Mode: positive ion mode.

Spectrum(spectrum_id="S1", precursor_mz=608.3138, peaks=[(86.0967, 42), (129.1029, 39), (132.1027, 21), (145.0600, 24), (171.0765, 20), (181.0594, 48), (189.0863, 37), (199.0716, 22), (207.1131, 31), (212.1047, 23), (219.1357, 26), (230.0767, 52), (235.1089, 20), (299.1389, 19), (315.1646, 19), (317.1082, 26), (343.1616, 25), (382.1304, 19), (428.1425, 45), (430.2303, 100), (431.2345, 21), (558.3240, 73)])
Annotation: Small ions: 171.0765 C7H11N2O3+, 86.0967 C5H12N+. Possible markers: 86.0967 (leucine or isoleucine immonium). Observed at 3.2 min.

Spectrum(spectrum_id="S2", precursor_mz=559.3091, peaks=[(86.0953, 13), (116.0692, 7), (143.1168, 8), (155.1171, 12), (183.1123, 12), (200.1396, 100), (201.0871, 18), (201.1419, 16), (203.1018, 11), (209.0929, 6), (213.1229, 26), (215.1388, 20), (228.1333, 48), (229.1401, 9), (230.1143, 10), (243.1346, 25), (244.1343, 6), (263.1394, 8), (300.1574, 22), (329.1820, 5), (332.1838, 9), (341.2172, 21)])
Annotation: C24H43N6O9+; most likely C24H42N6O9 as [M+H]+. No structure assigned. (p = 0.88). Observed at 3.2 min.
Fragment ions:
- 155.1171 C8H15N2O+
- 183.1123 C9H15N2O2+
- 200.1396 C9H18N3O2+
- 201.0871 C8H13N2O4+
- 203.1018 C8H15N2O4+
- 209.0929 C10H13N2O3+
- 213.1229 C10H17N2O3+
- 215.1388 C10H19N2O3+
- 228.1333 C8H16N6O2+•
- 229.1401 C8H17N6O2+
- 230.1143 C9H16N3O4+
- 244.1343 C15H18NO2+
- 263.1394 C14H19N2O3+
- 329.1820 C14H25N4O5+
- 341.2172 C15H33O8+

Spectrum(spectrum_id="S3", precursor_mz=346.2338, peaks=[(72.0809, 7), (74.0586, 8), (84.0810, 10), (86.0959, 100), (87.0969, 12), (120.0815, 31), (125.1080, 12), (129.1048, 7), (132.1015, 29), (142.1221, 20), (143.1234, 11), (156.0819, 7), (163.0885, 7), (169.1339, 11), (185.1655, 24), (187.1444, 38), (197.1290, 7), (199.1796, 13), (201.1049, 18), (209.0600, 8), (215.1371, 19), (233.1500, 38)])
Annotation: [M+H]+ of C16H31N3O5; a weak lead is Thr-Leu-Ile, CCC(C)C(NC(=O)C(CC(C)C)NC(=O)C(N)C(C)O)C(=O)O or something close to it. (p = 0.52). Observed at 3.2 min.
Fragment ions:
- 72.0809 C4H10N+
- 84.0810 C5H10N+
- 86.0959 C5H12N+
- 120.0815 C8H10N+
- 125.1080 C7H13N2+
- 132.1015 C6H14NO2+
- 142.1221 C8H16NO+
- 169.1339 C9H17N2O+
- 185.1655 C10H21N2O+
- 187.1444 C9H19N2O2+
- 197.1290 C10H17N2O2+
- 199.1796 C11H23N2O+
- 233.1500 C10H21N2O4+

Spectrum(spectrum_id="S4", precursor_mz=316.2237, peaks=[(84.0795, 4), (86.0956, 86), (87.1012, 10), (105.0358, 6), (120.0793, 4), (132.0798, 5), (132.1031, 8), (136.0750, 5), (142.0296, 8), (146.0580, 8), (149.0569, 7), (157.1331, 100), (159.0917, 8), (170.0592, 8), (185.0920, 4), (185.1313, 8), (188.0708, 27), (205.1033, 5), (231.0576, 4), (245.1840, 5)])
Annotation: C15H30N3O4+; most likely C15H29N3O4 as [M+H]+. No structure assigned. This scan alone may not settle the call. (p = 0.88). Observed at 3.2 min.
Ranked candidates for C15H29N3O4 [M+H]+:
- Ala-Leu-Leu, CC(C)CC(NC(=O)C(CC(C)C)NC(=O)C(C)N)C(=O)O: 0.10
- Ala-Leu-Ile, CCC(C)C(NC(=O)C(CC(C)C)NC(=O)C(C)N)C(=O)O: 0.04
- Ala-Ile-Ile, CCC(C)C(NC(=O)C(NC(=O)C(C)N)C(C)CC)C(=O)O: 0.03
- Ala-Ile-Leu, CCC(C)C(NC(=O)C(C)N)C(=O)NC(CC(C)C)C(=O)O: 0.03
- none of these: 0.80
Fragment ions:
- 86.0956 C5H12N+
- 136.0750 C8H10NO+
- 157.1331 C8H17N2O+
- 159.0917 C10H11N2+
- 170.0592 C11H8NO+

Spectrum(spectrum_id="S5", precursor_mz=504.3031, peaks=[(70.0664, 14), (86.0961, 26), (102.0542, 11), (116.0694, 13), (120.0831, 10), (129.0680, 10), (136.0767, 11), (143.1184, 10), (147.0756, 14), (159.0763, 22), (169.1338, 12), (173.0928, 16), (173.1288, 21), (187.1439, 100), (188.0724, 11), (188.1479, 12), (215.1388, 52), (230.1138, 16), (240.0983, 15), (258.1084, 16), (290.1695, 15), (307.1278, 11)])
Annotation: Small ions: 173.1288 C8H17N2O2+, 169.1338 C9H17N2O+, 159.0763 C6H11N2O3+, 143.1184 C7H15N2O+, 86.0961 C5H12N+. Possible markers: 86.0961 (leucine or isoleucine immonium). Observed at 3.2 min.

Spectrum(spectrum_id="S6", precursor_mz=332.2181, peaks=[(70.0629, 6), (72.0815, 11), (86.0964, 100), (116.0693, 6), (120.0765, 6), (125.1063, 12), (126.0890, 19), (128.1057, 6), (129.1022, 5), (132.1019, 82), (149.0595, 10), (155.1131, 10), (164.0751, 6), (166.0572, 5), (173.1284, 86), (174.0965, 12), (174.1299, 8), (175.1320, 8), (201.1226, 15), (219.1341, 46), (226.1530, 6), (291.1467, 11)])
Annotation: [M+H]+ of C15H29N3O5; a weak lead is Leu-Ser-Ile, CCC(C)C(NC(=O)C(CO)NC(=O)C(N)CC(C)C)C(=O)O or something close to it. (p = 0.51). Observed at 3.2 min.
Ranked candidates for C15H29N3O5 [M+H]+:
- Ile-Ser-Ile, CCC(C)C(N)C(=O)NC(CO)C(=O)NC(C(=O)O)C(C)CC: 0.11
- Leu-Ser-Leu, CC(C)CC(N)C(=O)NC(CO)C(=O)NC(CC(C)C)C(=O)O: 0.06
- Ile-Ser-Leu, CCC(C)C(N)C(=O)NC(CO)C(=O)NC(CC(C)C)C(=O)O: 0.04
- Leu-Ser-Ile, CCC(C)C(NC(=O)C(CO)NC(=O)C(N)CC(C)C)C(=O)O: 0.04
- none of these: 0.75
Fragment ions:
- 72.0815 C4H10N+
- 86.0964 C5H12N+
- 120.0765 C3H10N3O2+
- 129.1022 C6H13N2O+
- 132.1019 C6H14NO2+
- 149.0595 C9H9O2+
- 173.1284 C8H17N2O2+
- 201.1226 C9H17N2O3+
- 219.1341 C9H19N2O4+

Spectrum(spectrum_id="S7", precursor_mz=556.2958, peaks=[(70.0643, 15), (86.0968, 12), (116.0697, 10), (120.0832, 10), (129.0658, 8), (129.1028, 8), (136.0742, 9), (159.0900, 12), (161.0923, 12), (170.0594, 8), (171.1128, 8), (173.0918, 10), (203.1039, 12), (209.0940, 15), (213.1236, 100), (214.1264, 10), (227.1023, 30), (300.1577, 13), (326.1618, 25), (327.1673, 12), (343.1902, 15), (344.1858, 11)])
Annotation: Ion formula probably C25H42N5O9+. This scan alone may not settle the call. (p = 0.66). Observed at 3.3 min.
Ranked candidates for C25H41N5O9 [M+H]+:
- CC(=O)NC(C(=O)NC(C(=O)NC(C(=O)N1CCCC1C(=O)N1CCCC1C(=O)O)C(C)C)C(C)O)C(C)O (in silico): 0.13
- none of these: 0.87
Fragment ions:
- 70.0643 C4H8N+
- 86.0968 C5H12N+
- 129.0658 C5H9N2O2+
- 129.1028 C6H13N2O+
- 161.0923 C6H13N2O3+
- 170.0594 C11H8NO+
- 171.1128 C8H15N2O2+
- 173.0918 C7H13N2O3+
- 209.0940 C13H11N3+•
- 213.1236 C10H17N2O3+
- 227.1023 C10H15N2O4+
- 343.1902 C21H27O4+
- 344.1858 C20H26NO4+

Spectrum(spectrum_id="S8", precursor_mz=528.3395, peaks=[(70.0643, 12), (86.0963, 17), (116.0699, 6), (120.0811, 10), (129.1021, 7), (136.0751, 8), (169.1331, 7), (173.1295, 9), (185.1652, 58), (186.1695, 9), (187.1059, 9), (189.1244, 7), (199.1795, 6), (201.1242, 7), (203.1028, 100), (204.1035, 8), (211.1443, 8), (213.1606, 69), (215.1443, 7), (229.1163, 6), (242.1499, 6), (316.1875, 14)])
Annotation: Ion formula probably C25H46N5O7+. (p = 0.77). Observed at 3.3 min.
Ranked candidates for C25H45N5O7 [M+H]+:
- CC(C)CC(NC(=O)C(N)C(C)C)C(=O)NC(CC(C)C)C(=O)N1CCCC1C(=O)NC(CO)C(=O)O: 0.11
- none of these: 0.89
Fragment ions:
- 70.0643 C4H8N+
- 86.0963 C5H12N+
- 116.0699 C5H10NO2+
- 120.0811 C8H10N+
- 129.1021 C6H13N2O+
- 136.0751 C8H10NO+
- 169.1331 C9H17N2O+
- 185.1652 C10H21N2O+
- 189.1244 C8H17N2O3+
- 201.1242 C9H17N2O3+
- 203.1028 C8H15N2O4+
- 211.1443 C11H19N2O2+
- 213.1606 C11H21N2O2+
- 242.1499 C11H20N3O3+
- 316.1875 C14H26N3O5+

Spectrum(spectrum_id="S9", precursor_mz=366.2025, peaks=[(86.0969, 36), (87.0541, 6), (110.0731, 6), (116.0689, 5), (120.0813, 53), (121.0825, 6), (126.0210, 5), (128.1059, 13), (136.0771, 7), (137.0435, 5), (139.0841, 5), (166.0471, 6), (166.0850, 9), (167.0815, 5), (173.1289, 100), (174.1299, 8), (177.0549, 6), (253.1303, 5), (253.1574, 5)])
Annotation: [M+H]+ of C18H27N3O5; a weak lead is Ser-Leu-Phe, CC(C)CC(NC(=O)C(N)CO)C(=O)NC(Cc1ccccc1)C(=O)O or something close to it. (p = 0.52). Observed at 3.3 min.
Ranked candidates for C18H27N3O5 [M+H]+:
- Ser-Leu-Phe, CC(C)CC(NC(=O)C(N)CO)C(=O)NC(Cc1ccccc1)C(=O)O: 0.26
- Ser-Ile-Phe, CCC(C)C(NC(=O)C(N)CO)C(=O)NC(Cc1ccccc1)C(=O)O: 0.07
- none of these: 0.67
Fragment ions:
- 86.0969 C5H12N+
- 120.0813 C8H10N+
- 167.0815 C8H11N2O2+
- 173.1289 C8H17N2O2+
- 177.0549 C10H9O3+

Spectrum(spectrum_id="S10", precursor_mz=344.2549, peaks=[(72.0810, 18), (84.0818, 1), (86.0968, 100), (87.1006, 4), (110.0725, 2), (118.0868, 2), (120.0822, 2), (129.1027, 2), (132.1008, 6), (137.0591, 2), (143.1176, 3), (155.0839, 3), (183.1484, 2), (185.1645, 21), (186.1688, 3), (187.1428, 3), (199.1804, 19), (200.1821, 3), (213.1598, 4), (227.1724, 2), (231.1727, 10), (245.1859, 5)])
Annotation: [M+H]+ of C17H33N3O4; a weak lead is Val-Leu-Ile, CCC(C)C(NC(=O)C(CC(C)C)NC(=O)C(N)C(C)C)C(=O)O or something close to it. Class: Polypeptides. (p = 0.51). Observed at 3.3 min.
Ranked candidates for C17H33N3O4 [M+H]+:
- Val-Ile-Ile, CCC(C)C(NC(=O)C(NC(=O)C(N)C(C)C)C(C)CC)C(=O)O: 0.06
- Val-Ile-Leu, CCC(C)C(NC(=O)C(N)C(C)C)C(=O)NC(CC(C)C)C(=O)O: 0.04
- Val-Leu-Ile, CCC(C)C(NC(=O)C(CC(C)C)NC(=O)C(N)C(C)C)C(=O)O: 0.03
- none of these: 0.87
Fragment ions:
- 72.0810 C4H10N+
- 86.0968 C5H12N+
- 185.1645 C10H21N2O+
- 199.1804 C11H23N2O+
- 213.1598 C11H21N2O2+
- 231.1727 C14H21N3+•
- 245.1859 C12H25N2O3+

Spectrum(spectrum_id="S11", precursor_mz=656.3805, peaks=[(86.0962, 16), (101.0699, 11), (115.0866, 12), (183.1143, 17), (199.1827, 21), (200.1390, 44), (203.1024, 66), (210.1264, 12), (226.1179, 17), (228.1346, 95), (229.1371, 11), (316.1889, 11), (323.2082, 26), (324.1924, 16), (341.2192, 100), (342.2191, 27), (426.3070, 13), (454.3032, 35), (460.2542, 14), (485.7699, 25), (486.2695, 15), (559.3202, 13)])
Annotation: Small ions: 115.0866 C5H11N2O+, 86.0962 C5H12N+. Possible markers: 86.0962 (leucine or isoleucine immonium). Observed at 3.3 min.

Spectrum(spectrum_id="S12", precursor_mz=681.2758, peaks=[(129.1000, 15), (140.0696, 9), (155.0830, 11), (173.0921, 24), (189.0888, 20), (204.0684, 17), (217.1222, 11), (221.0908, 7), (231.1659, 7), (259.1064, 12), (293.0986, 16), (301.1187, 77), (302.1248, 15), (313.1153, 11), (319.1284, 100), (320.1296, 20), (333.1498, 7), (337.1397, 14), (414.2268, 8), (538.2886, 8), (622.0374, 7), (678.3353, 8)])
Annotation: Small ions: 173.0921 C7H13N2O3+. Observed at 3.3 min.

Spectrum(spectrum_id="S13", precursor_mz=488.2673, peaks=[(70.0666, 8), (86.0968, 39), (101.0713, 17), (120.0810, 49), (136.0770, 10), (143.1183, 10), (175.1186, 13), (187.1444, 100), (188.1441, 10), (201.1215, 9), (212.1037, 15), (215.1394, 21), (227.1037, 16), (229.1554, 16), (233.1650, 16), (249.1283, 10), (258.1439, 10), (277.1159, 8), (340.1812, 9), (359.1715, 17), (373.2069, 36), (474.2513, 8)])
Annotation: Small ions: 143.1183 C7H15N2O+, 120.0810 C8H10N+, 101.0713 C4H9N2O+, 86.0968 C5H12N+. Possible markers: 120.0810 (phenylalanine immonium), 86.0968 (leucine or isoleucine immonium). Observed at 3.4 min.

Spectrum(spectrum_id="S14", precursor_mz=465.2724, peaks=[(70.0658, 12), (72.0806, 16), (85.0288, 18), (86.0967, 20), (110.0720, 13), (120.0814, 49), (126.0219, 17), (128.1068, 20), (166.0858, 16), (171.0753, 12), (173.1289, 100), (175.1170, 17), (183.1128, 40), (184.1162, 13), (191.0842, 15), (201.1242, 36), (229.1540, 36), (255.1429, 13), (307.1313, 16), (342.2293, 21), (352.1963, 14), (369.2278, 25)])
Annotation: Small ions: 173.1289 C8H17N2O2+, 128.1068 C7H14NO+, 86.0967 C5H12N+, 85.0288 C4H5O2+, 72.0806 C4H10N+. Possible markers: 86.0967 (leucine or isoleucine immonium). Observed at 3.4 min.

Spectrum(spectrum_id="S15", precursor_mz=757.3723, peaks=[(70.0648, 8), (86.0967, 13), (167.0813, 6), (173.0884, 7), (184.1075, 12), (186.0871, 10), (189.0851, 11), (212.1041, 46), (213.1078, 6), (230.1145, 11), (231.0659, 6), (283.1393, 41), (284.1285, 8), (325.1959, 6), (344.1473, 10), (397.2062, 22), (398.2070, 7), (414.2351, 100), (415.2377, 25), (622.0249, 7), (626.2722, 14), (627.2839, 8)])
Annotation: Small ions: 167.0813 C8H11N2O2+, 86.0967 C5H12N+, 70.0648 C4H8N+. Observed at 3.4 min.

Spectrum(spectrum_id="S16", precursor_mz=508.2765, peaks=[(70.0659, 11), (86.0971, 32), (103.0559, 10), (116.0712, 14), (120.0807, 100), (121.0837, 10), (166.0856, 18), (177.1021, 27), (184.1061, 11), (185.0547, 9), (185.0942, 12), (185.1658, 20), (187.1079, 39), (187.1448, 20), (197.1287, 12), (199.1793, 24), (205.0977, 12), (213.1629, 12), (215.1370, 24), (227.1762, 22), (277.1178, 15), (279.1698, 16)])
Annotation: C24H38N5O7+; most likely C24H37N5O7 as [M+H]+. No structure assigned. This scan alone may not settle the call. (p = 0.81). Observed at 3.4 min.
Fragment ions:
- 70.0659 C4H8N+
- 86.0971 C5H12N+
- 116.0712 C5H10NO2+
- 120.0807 C8H10N+
- 166.0856 C9H12NO2+
- 177.1021 C10H13N2O+
- 185.0942 C11H11N3+•
- 185.1658 C10H21N2O+
- 187.1079 C8H15N2O3+
- 187.1448 C9H19N2O2+
- 197.1287 C10H17N2O2+
- 205.0977 C11H13N2O2+
- 213.1629 C16H21+
- 227.1762 C12H23N2O2+
- 277.1178 C14H17N2O4+
- 279.1698 C15H23N2O3+

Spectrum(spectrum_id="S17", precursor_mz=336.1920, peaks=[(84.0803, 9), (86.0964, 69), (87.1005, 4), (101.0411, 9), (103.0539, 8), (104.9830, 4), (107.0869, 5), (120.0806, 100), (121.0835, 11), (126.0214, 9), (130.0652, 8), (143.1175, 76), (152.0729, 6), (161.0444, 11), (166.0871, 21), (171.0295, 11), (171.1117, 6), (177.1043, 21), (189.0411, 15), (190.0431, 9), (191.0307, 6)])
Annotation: [M+H]+ of C17H25N3O4; a weak lead is Gly-Leu-Phe, CC(C)CC(NC(=O)CN)C(=O)NC(Cc1ccccc1)C(=O)O or something close to it. (p = 0.52). Observed at 3.4 min.
Ranked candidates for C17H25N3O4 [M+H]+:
- Gly-Ile-Phe, CCC(C)C(NC(=O)CN)C(=O)NC(Cc1ccccc1)C(=O)O: 0.22
- Gly-Leu-Phe, CC(C)CC(NC(=O)CN)C(=O)NC(Cc1ccccc1)C(=O)O: 0.19
- none of these: 0.59
Fragment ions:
- 84.0803 C5H10N+
- 86.0964 C5H12N+
- 103.0539 C8H7+
- 120.0806 C8H10N+
- 130.0652 C9H8N+
- 143.1175 C7H15N2O+
- 166.0871 C9H12NO2+
- 189.0411 C10H7NO3+•

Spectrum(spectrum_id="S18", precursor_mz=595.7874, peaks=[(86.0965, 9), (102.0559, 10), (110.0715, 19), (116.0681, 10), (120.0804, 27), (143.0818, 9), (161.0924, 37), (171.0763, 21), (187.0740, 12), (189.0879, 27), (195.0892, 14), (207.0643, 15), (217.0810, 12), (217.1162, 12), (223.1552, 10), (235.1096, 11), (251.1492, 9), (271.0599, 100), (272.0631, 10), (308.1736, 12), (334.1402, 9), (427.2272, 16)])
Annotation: Small ions: 171.0763 C7H11N2O3+, 161.0924 C6H13N2O3+, 143.0818 C6H11N2O2+, 120.0804 C8H10N+, 110.0715 C5H8N3+, 86.0965 C5H12N+. Possible markers: 120.0804 (phenylalanine immonium), 110.0715 (histidine immonium). Observed at 3.5 min.

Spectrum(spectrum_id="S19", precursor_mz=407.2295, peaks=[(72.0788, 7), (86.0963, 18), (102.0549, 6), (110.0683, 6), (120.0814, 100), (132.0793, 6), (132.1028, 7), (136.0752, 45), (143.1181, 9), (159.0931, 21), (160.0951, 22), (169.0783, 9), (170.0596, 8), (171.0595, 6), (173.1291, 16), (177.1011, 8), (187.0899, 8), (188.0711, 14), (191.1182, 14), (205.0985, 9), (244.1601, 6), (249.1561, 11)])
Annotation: Ion formula probably C20H31N4O5+. (p = 0.54). Observed at 3.5 min.
Fragment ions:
- 86.0963 C5H12N+
- 102.0549 C4H8NO2+
- 120.0814 C8H10N+
- 132.1028 C6H14NO2+
- 136.0752 C8H10NO+
- 143.1181 C7H15N2O+
- 170.0596 C11H8NO+
- 173.1291 C8H17N2O2+
- 188.0711 C11H10NO2+
- 191.1182 C11H15N2O+
- 249.1561 C9H21N4O4+

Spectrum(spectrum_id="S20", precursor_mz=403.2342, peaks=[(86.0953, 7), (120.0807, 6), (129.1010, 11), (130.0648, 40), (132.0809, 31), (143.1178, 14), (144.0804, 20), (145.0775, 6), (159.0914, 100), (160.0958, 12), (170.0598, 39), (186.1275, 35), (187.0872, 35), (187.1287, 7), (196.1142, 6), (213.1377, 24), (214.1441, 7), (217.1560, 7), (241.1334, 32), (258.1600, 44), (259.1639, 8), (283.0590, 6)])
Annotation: Likely CC(C)C(NC(=O)C(NC(=O)C(N)Cc1c[nH]c2ccccc12)C(C)C)C(=O)O or a close isomer (C21H30N4O4, [M+H]+). (p = 0.71). Observed at 3.5 min.
Ranked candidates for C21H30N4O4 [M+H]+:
- CC(C)C(NC(=O)C(NC(=O)C(N)Cc1c[nH]c2ccccc12)C(C)C)C(=O)O: 0.71
- none of these: 0.29
Fragment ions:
- 120.0807 C8H10N+
- 130.0648 C9H8N+
- 132.0809 C9H10N+
- 143.1178 C7H15N2O+
- 144.0804 C10H10N+
- 159.0914 C10H11N2+
- 170.0598 C11H8NO+
- 186.1275 C13H16N+
- 187.0872 C11H11N2O+
- 213.1377 C14H17N2+
- 214.1441 C11H20NO3+
- 241.1334 C15H17N2O+
- 258.1600 C15H20N3O+

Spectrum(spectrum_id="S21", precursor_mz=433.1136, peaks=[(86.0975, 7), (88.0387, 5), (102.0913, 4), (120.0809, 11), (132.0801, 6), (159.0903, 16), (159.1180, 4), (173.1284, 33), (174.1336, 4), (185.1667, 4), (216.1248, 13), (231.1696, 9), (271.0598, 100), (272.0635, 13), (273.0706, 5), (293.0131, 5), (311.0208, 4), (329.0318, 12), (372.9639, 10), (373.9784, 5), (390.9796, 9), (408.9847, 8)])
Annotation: Neutral losses: C6H10O5 to 271.0598. Small ions: 173.1284 C8H17N2O2+, 120.0809 C8H10N+. Observed at 3.5 min.

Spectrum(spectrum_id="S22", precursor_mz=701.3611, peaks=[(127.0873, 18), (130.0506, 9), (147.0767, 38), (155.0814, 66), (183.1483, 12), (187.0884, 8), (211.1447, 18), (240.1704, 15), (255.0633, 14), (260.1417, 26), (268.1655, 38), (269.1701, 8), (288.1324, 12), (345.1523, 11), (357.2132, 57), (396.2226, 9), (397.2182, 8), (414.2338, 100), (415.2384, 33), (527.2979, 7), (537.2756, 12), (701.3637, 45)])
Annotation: Small ions: 155.0814 C7H11N2O2+, 147.0767 C5H11N2O3+. Ranked ion formulas (unconfirmed): C39H47F2N6O4+, score 0.27. Observed at 3.5 min.

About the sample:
Source: Acinonyx jubatus
Instrument: maXis
This injection: health: healthy; material: feces
Study: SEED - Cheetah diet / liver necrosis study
